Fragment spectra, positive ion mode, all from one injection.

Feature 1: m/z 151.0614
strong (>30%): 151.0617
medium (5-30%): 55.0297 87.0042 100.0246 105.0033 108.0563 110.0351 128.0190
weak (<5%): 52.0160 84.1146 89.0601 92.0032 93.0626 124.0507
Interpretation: Tentative composition C6H7N4O+. The spectrum may be mixed. Elutes at 15.9 min. CE 53.

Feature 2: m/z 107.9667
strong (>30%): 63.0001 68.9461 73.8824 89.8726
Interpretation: Likely inorganic or metal-containing ion. Confidence 0.65. The spectrum may be mixed. Elutes at 16.7 min. CE 53.

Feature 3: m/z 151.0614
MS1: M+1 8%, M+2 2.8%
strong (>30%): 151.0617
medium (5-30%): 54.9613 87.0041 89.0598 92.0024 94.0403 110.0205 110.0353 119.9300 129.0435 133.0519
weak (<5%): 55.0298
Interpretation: Ion formula C6H7N4O+; adduct and structure open. Elutes at 17.4 min. CE 53.

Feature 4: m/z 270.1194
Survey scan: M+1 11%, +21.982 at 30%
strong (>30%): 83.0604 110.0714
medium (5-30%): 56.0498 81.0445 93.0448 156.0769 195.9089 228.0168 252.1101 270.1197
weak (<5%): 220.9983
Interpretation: Tentatively Histidinyl-Asparagine, NC(=O)CC(NC(=O)C(N)Cc1cnc[nH]1)C(=O)O or a related isomer (C10H15N5O4, [M+H]+). Likely class: Carboxylic acids and derivatives. Confidence 0.50. Elutes at 17.7 min. CE 53.
Annotated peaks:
m/z 270.1197 C10H16N5O4+ precursor
m/z 252.1101 C10H14N5O3+ loss of H2O
m/z 156.0769 C6H10N3O2+
m/z 110.0714 C5H8N3+
m/z 93.0448 C5H5N2+
m/z 83.0604 C4H7N2+
m/z 81.0445 C4H5N2+
m/z 56.0498 C3H6N+

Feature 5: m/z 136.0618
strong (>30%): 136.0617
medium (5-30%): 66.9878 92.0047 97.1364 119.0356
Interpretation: Ion formula C5H6N5+; adduct and structure open. The spectrum may be mixed. Elutes at 18.1 min. CE 53.

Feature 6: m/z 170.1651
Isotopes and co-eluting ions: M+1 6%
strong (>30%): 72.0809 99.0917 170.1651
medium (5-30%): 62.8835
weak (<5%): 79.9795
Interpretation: C9H20N3+; most likely C9H19N3 as [M+H]+. No structure assigned. Confidence 0.74. Elutes at 18.2 min. CE 53.
Annotated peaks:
m/z 170.1651 C9H20N3+ precursor
m/z 99.0917 C5H11N2+ loss of C4H9N
m/z 72.0809 C4H10N+ loss of C5H10N2

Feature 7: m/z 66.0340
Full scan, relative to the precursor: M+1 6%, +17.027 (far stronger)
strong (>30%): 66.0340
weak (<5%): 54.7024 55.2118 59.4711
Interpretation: Tentative composition C4H4N+. This ion alone may not settle the call. Elutes at 18.7 min. CE 53.

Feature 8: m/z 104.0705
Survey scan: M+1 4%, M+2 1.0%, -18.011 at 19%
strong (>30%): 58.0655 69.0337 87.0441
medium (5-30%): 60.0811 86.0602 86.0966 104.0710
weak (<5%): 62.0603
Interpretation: Likely gamma-Aminobutyric acid, NCCCC(=O)O (C4H9NO2, [M+H]+). Confidence 0.73. Elutes at 18.8 min. CE 53.
Chance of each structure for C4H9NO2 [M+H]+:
gamma-Aminobutyric acid, NCCCC(=O)O (73%)
other (27%)
Annotated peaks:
m/z 104.0710 C4H10NO2+ precursor
m/z 87.0441 C4H7O2+ loss of NH3
m/z 86.0602 C4H8NO+ loss of H2O
m/z 69.0337 C4H5O+ loss of H2O + NH3
m/z 62.0603 C2H8NO+ loss of C2H2O
m/z 60.0811 C3H10N+ loss of CO2
m/z 58.0655 C3H8N+ loss of CH2O2

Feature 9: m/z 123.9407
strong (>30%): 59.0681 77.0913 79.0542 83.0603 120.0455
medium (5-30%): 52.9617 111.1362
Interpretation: No formula scored well. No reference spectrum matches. The spectrum may be mixed. Elutes at 19.2 min. CE 53.

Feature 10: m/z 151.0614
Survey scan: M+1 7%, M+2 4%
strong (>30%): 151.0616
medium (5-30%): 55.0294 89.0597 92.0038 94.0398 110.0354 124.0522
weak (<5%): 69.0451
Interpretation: Ion formula C6H7N4O+; adduct and structure open. Likely class: Imidazopyrimidines. Confidence 1.00. Elutes at 19.3 min. CE 53.
Annotated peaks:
m/z 151.0616 C6H7N4O+ precursor
m/z 110.0354 C4H4N3O+ loss of C2H3N
m/z 94.0398 C4H4N3+ loss of C2H3NO
m/z 69.0451 C3H5N2+ loss of C3H2N2O
m/z 55.0294 C2H3N2+ loss of C4H4N2O

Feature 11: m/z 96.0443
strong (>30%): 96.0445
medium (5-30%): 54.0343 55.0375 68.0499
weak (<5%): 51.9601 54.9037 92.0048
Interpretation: Ion formula C5H6NO+; adduct and structure open. The spectrum may be mixed. Elutes at 19.5 min. CE 53.

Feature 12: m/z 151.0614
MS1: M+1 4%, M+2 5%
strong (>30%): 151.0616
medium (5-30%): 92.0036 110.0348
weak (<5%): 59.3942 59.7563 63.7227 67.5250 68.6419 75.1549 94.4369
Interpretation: Ion formula C6H7N4O+; adduct and structure open. A better scan would help confirm this. Elutes at 22.3 min. CE 53.

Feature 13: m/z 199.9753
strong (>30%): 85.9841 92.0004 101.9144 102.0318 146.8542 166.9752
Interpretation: Likely inorganic or metal-containing ion. Confidence 0.65. Elutes at 22.3 min. CE 53.

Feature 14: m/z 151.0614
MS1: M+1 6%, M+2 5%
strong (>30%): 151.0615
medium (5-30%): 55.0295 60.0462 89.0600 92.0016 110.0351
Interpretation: Tentative composition C6H7N4O+. Confidence 0.51. Elutes at 22.7 min. CE 53.
Annotated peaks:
m/z 151.0615 C6H7N4O+ precursor
m/z 110.0351 C4H4N3O+ loss of C2H3N
m/z 92.0016 C4N2O+•
m/z 55.0295 C2H3N2+ loss of C4H4N2O

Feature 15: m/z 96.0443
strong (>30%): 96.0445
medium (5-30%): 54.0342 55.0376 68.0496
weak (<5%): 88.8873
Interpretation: Ion formula C5H6NO+; adduct and structure open. The spectrum may be mixed. Elutes at 23.1 min. CE 53.

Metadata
Instrument: Thermo Q Exactive Orbitrap
Preparation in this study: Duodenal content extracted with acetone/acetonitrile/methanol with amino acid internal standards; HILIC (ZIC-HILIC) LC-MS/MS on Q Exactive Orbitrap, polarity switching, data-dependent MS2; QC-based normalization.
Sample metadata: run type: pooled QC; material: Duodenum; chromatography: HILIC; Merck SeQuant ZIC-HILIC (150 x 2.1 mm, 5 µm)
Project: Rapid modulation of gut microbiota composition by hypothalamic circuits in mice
